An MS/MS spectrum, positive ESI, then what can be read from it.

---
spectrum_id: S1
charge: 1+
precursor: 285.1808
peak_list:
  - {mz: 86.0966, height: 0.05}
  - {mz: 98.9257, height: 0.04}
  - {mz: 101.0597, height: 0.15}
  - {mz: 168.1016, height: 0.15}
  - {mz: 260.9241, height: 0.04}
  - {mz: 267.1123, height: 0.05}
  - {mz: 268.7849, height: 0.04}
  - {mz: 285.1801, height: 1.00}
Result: Ion formula probably C14H25N2O4+. A better scan would help confirm this. Estimated probability 0.69. Retention time: 2.3 min.
Fragment ions: 86.0966 C5H12N+; 101.0597 C5H9O2+; 168.1016 C9H14NO2+; 285.1801 precursor

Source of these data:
Sample origin: Rattus
Mass spectrometer: Q Exactive
Preparation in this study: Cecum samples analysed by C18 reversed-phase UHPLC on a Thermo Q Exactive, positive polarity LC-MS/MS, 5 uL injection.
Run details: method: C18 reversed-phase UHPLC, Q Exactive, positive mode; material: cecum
Title: SEED - Rat Cecum
